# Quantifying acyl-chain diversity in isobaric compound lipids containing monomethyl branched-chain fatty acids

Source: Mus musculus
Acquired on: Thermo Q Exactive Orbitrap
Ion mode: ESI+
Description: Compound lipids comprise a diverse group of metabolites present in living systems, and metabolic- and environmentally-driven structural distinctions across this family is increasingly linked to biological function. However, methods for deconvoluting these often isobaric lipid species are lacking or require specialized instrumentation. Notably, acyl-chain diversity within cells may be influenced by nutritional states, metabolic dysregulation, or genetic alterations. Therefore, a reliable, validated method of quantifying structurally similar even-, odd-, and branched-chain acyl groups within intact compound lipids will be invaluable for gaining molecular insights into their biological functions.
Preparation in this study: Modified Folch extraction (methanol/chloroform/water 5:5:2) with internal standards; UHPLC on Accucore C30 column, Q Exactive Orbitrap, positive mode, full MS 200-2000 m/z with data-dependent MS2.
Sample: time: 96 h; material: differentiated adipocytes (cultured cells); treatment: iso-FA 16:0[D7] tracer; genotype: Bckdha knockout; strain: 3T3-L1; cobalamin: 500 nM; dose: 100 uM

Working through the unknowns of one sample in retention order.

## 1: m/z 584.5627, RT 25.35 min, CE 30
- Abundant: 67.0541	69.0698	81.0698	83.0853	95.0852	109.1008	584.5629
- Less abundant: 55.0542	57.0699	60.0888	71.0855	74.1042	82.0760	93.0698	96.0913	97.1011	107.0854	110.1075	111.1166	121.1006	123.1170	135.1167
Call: Fragments with one fitting formula: 135.1167 C10H15+, 123.1170 C9H15+, 121.1006 C9H13+, 111.1166 C8H15+, 109.1008 C8H13+, 107.0854 C8H11+, 97.1011 C7H13+, 95.0852 C7H11+, 93.0698 C7H9+, 83.0853 C6H11+, 81.0698 C6H9+, 71.0855 C5H11+, 69.0698 C5H9+, 67.0541 C5H7+, 57.0699 C4H9+, 55.0542 C4H7+. Ranked ion formulas (unconfirmed): C36H74NO4+ (81% of fragment height).

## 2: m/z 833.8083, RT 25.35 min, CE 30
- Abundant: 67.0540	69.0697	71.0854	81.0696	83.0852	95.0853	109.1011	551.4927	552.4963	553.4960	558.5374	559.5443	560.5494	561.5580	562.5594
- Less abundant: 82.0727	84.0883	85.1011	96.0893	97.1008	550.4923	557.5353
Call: Fragments with one fitting formula: 109.1011 C8H13+, 97.1008 C7H13+, 95.0853 C7H11+, 85.1011 C6H13+, 83.0852 C6H11+, 81.0696 C6H9+, 71.0854 C5H11+, 69.0697 C5H9+, 67.0540 C5H7+.

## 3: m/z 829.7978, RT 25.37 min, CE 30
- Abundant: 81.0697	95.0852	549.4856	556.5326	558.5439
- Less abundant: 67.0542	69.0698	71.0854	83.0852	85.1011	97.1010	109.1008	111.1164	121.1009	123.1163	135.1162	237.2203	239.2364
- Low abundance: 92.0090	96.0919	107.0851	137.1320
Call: Fragments with one fitting formula: 137.1320 C10H17+, 135.1162 C10H15+, 123.1163 C9H15+, 121.1009 C9H13+, 111.1164 C8H15+, 109.1008 C8H13+, 107.0851 C8H11+, 97.1010 C7H13+, 95.0852 C7H11+, 85.1011 C6H13+, 83.0852 C6H11+, 81.0697 C6H9+, 71.0854 C5H11+, 69.0698 C5H9+, 67.0542 C5H7+.

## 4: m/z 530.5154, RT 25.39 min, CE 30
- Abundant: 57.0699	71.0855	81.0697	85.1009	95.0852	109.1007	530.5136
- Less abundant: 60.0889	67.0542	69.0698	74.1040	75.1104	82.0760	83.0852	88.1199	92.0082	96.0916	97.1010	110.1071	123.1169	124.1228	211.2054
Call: Fragments with one fitting formula: 123.1169 C9H15+, 109.1007 C8H13+, 97.1010 C7H13+, 95.0852 C7H11+, 85.1009 C6H13+, 83.0852 C6H11+, 81.0697 C6H9+, 71.0855 C5H11+, 69.0698 C5H9+, 67.0542 C5H7+, 57.0699 C4H9+. Ranked ion formulas (unconfirmed): C32H68NO4+ (70% of fragment height).

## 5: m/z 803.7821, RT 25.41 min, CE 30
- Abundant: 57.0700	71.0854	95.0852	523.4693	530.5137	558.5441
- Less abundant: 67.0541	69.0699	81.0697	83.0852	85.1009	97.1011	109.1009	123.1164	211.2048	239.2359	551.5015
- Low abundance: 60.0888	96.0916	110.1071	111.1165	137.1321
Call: Fragments with one fitting formula: 137.1321 C10H17+, 123.1164 C9H15+, 111.1165 C8H15+, 109.1009 C8H13+, 97.1011 C7H13+, 95.0852 C7H11+, 85.1009 C6H13+, 83.0852 C6H11+, 81.0697 C6H9+, 71.0854 C5H11+, 69.0699 C5H9+, 67.0541 C5H7+, 57.0700 C4H9+.

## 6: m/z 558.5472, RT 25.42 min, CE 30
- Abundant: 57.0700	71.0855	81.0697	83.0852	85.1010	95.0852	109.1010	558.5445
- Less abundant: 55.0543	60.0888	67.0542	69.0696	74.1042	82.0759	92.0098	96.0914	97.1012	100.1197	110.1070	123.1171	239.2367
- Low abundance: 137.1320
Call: Fragments with one fitting formula: 137.1320 C10H17+, 123.1171 C9H15+, 109.1010 C8H13+, 97.1012 C7H13+, 95.0852 C7H11+, 85.1010 C6H13+, 83.0852 C6H11+, 81.0697 C6H9+, 71.0855 C5H11+, 69.0696 C5H9+, 67.0542 C5H7+, 57.0700 C4H9+, 55.0543 C4H7+.

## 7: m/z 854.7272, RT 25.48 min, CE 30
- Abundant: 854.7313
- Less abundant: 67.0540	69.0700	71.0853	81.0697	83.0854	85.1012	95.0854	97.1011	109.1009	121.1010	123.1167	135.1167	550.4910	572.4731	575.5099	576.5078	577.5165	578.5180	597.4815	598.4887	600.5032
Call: Ion formula probably C53H98NaO6+.

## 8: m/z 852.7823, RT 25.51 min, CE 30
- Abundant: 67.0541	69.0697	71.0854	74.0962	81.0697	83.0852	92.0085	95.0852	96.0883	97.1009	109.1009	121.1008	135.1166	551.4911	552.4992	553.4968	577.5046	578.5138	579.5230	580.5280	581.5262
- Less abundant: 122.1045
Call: Fragments with one fitting formula: 135.1166 C10H15+, 121.1008 C9H13+, 109.1009 C8H13+, 97.1009 C7H13+, 95.0852 C7H11+, 83.0852 C6H11+, 81.0697 C6H9+, 74.0962 C4H12N+, 71.0854 C5H11+, 69.0697 C5H9+, 67.0541 C5H7+.

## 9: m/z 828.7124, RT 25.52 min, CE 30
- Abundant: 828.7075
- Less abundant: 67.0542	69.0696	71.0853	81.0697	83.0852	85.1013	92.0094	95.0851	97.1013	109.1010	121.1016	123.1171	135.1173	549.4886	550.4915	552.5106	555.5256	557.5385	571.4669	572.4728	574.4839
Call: Ion formula probably C51H96NaO6+.

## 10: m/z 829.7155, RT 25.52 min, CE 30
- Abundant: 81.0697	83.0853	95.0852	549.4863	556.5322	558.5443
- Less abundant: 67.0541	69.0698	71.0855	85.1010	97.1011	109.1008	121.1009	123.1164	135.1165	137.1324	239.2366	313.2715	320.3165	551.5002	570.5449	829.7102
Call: Ion formula probably C51H96NaO6+. Class: Glycerolipids. What was isolated is the M+2 isotope of that ion. Estimated probability 0.86. The spectrum may be mixed.

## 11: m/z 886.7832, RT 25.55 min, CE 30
- Abundant: 67.0541 [C5H7+]	71.0854 [C5H11+]	74.0963	79.0542 [C6H7+]	81.0698 [C6H9+]	83.0852 [C6H11+]	85.1007 [C6H13+]	92.0086	93.0695 [C7H9+]	95.0852 [C7H11+]	107.0851 [C8H11+]	109.1009 [C8H13+]	121.1005 [C9H13+]	135.1166 [C10H15+]	264.2671 [C18H34N+]	313.2724 [C19H37O3+]	563.5007 [C36H67O4+]	577.5142
- Less abundant: 69.0697 [C5H9+]	123.1158 [C9H15+]	406.7110	694.8433
Call: Composition C56H104NO6+; not identified further. Class: Glycerolipids. Estimated probability 0.97.

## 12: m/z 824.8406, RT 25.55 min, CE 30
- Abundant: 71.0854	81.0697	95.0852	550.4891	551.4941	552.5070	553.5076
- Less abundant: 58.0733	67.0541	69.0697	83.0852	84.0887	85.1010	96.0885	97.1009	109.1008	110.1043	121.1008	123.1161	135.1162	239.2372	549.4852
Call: Fragments with one fitting formula: 135.1162 C10H15+, 123.1161 C9H15+, 121.1008 C9H13+, 109.1008 C8H13+, 97.1009 C7H13+, 95.0852 C7H11+, 85.1010 C6H13+, 83.0852 C6H11+, 81.0697 C6H9+, 71.0854 C5H11+, 69.0697 C5H9+, 67.0541 C5H7+. The spectrum may be mixed.

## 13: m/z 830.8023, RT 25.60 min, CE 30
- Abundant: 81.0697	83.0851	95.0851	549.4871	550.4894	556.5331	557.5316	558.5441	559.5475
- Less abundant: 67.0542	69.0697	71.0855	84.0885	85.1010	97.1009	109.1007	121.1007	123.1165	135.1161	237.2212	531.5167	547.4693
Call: Fragments with one fitting formula: 135.1161 C10H15+, 123.1165 C9H15+, 121.1007 C9H13+, 109.1007 C8H13+, 97.1009 C7H13+, 95.0851 C7H11+, 85.1010 C6H13+, 83.0851 C6H11+, 81.0697 C6H9+, 71.0855 C5H11+, 69.0697 C5H9+, 67.0542 C5H7+.

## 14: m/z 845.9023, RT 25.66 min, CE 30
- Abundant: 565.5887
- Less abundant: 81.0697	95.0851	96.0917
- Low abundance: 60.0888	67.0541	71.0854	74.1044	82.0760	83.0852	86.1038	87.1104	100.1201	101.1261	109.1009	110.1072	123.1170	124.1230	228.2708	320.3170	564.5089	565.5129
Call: Fragments with one fitting formula: 109.1009 C8H13+, 95.0851 C7H11+, 81.0697 C6H9+.

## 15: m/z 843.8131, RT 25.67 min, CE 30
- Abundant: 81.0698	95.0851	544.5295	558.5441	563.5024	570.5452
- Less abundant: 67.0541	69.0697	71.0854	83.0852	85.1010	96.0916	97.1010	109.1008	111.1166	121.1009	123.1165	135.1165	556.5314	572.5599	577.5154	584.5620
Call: Fragments with one fitting formula: 135.1165 C10H15+, 123.1165 C9H15+, 121.1009 C9H13+, 111.1166 C8H15+, 109.1008 C8H13+, 97.1010 C7H13+, 95.0851 C7H11+, 85.1010 C6H13+, 83.0852 C6H11+, 81.0698 C6H9+, 71.0854 C5H11+, 69.0697 C5H9+, 67.0541 C5H7+.

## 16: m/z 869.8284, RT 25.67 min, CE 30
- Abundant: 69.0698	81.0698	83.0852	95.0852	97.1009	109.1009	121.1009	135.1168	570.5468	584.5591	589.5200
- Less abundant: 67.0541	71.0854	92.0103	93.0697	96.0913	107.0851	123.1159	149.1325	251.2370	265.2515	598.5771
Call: Fragments with one fitting formula: 149.1325 C11H17+, 135.1168 C10H15+, 121.1009 C9H13+, 109.1009 C8H13+, 107.0851 C8H11+, 97.1009 C7H13+, 95.0852 C7H11+, 93.0697 C7H9+, 83.0852 C6H11+, 81.0698 C6H9+, 71.0854 C5H11+, 69.0698 C5H9+, 67.0541 C5H7+.

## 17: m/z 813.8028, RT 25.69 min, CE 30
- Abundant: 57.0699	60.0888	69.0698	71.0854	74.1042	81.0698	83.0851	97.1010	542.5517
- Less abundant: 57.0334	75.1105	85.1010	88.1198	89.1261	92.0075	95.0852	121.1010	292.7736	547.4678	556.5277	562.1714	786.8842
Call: Fragments with one fitting formula: 121.1010 C9H13+, 97.1010 C7H13+, 95.0852 C7H11+, 85.1010 C6H13+, 83.0851 C6H11+, 81.0698 C6H9+, 71.0854 C5H11+, 69.0698 C5H9+, 57.0699 C4H9+, 57.0334 C3H5O+.

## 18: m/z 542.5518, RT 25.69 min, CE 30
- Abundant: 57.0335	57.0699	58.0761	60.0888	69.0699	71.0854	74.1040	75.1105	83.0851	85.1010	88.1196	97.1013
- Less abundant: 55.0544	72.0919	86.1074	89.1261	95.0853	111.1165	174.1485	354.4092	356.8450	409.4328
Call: Fragments with one fitting formula: 174.1485 C9H20NO2+, 111.1165 C8H15+, 97.1013 C7H13+, 95.0853 C7H11+, 85.1010 C6H13+, 83.0851 C6H11+, 71.0854 C5H11+, 69.0699 C5H9+, 57.0699 C4H9+, 57.0335 C3H5O+, 55.0544 C4H7+.

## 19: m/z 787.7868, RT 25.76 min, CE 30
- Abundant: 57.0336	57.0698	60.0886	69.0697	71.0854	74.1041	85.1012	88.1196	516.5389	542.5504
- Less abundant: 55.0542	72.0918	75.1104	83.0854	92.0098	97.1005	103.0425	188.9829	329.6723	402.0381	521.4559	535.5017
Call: Fragments with one fitting formula: 97.1005 C7H13+, 85.1012 C6H13+, 83.0854 C6H11+, 71.0854 C5H11+, 69.0697 C5H9+, 57.0698 C4H9+, 57.0336 C3H5O+, 55.0542 C4H7+.

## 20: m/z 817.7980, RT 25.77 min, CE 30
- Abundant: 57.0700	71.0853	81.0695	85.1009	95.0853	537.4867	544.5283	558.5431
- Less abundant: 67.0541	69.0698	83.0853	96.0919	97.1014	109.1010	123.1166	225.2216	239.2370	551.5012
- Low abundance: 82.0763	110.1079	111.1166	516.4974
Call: Fragments with one fitting formula: 123.1166 C9H15+, 111.1166 C8H15+, 109.1010 C8H13+, 97.1014 C7H13+, 95.0853 C7H11+, 85.1009 C6H13+, 83.0853 C6H11+, 81.0695 C6H9+, 71.0853 C5H11+, 69.0698 C5H9+, 67.0541 C5H7+, 57.0700 C4H9+.

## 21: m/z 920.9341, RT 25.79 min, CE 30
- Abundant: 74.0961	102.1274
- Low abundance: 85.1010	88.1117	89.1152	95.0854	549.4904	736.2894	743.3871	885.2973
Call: Fragments with one fitting formula: 102.1274 C6H16N+, 88.1117 C5H14N+, 74.0961 C4H12N+.

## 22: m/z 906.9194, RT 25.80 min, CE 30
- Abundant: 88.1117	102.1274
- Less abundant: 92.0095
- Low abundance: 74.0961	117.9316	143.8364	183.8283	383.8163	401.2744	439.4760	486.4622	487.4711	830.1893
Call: Fragments with one fitting formula: 102.1274 C6H16N+, 88.1117 C5H14N+, 74.0961 C4H12N+.
